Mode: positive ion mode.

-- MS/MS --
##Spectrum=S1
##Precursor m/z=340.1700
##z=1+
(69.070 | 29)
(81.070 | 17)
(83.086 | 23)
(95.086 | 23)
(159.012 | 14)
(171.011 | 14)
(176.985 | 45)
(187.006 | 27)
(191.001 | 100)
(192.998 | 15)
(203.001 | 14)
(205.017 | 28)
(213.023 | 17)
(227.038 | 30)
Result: Fragments with one fitting formula: 95.086 C7H11+, 83.086 C6H11+, 81.070 C6H9+, 69.070 C5H9+. It comes off at 7.8 min.

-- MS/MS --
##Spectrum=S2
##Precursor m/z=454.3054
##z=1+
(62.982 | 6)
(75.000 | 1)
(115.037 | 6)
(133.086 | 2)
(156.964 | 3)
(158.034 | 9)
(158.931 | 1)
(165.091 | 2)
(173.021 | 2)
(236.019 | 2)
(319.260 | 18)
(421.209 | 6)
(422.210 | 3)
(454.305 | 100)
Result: Candidate ion formulas, none certain: C23H46NNaO4P+ 0.11. It comes off at 7.8 min.

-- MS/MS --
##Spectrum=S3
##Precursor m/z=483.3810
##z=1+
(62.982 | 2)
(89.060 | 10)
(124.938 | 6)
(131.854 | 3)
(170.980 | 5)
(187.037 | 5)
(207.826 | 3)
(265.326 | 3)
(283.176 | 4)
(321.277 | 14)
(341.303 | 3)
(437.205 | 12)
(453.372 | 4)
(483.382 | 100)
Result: Tentative composition C30H52NaO3+. A better scan would help confirm this. It comes off at 7.8 min.

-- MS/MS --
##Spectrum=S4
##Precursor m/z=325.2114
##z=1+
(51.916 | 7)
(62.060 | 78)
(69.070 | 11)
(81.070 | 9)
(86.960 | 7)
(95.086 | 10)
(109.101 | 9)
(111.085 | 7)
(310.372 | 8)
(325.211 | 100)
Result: Fragments with one fitting formula: 109.101 C8H13+, 95.086 C7H11+, 81.070 C6H9+, 69.070 C5H9+, 62.060 C2H8NO+. Candidate ion formulas, none certain: C17H29N2O4+ 0.48. It comes off at 7.8 min.

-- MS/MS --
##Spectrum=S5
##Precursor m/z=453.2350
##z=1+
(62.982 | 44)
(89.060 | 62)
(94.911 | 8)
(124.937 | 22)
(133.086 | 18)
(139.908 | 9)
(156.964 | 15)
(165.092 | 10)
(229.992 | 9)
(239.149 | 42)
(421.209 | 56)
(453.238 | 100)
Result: Neutral losses: CH4O to 421.209. Fragments with one fitting formula: 89.060 C4H9O2+. Often a marker: 89.060 (polyethylene glycol unit); isomers are possible. It comes off at 7.8 min.

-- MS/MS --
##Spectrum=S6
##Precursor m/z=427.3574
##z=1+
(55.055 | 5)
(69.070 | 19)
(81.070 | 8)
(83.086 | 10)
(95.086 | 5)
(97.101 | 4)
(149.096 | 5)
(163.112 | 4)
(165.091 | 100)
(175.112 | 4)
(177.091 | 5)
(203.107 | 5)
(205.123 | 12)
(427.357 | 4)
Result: Likely formula C29H46O2 ([M+H]+, ion C29H47O2+). Likely class: Prenol lipids. It comes off at 7.9 min.
Chance of each structure for C29H46O2 [M+H]+: 0.49 CC(C)=CCCC(C)=CCCC(C)CCCC1(C)CCc2c(C)c(O)c(C)c(C)c2O1; 0.51 none of these
Annotated peaks: m/z 427.357 C29H47O2+ (precursor); m/z 205.123 C13H17O2+; m/z 203.107 C13H15O2+; m/z 177.091 C11H13O2+; m/z 175.112 C12H15O+; m/z 165.091 C10H13O2+; m/z 149.096 C10H13O+; m/z 95.086 C7H11+; m/z 83.086 C6H11+; m/z 81.070 C6H9+; m/z 69.070 C5H9+; m/z 55.055 C4H7+

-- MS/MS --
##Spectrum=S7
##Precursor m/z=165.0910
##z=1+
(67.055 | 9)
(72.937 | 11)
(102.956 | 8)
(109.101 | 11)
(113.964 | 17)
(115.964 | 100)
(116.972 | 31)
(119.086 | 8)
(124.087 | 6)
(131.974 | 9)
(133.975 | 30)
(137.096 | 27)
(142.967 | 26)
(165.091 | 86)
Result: Tentative composition C10H13O2+. Much of the strong signal is not assigned to this ion. It comes off at 7.9 min.

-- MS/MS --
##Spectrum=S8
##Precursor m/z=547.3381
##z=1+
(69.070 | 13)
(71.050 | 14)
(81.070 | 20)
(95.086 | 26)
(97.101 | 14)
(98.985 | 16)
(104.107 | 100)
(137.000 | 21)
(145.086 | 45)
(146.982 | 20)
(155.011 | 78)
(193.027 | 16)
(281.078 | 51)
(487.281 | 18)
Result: Likely formula C28H51O8P ([M+H]+, ion C28H52O8P+). It comes off at 8.0 min.
Annotated peaks: m/z 487.281 C25H44O7P+ (loss of C3H8O); m/z 281.078 C10H18O7P+; m/z 193.027 C6H10O5P+; m/z 155.011 C3H8O5P+; m/z 145.086 C7H13O3+; m/z 137.000 C3H6O4P+; m/z 98.985 H4O4P+; m/z 97.101 C7H13+; m/z 95.086 C7H11+; m/z 81.070 C6H9+; m/z 71.050 C4H7O+; m/z 69.070 C5H9+

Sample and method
Sample origin: Mus musculus
Instrument: Q Exactive
Run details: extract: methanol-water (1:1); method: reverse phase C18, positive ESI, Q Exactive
Project: ABX 3D Mouse Plates 1-16
Accession: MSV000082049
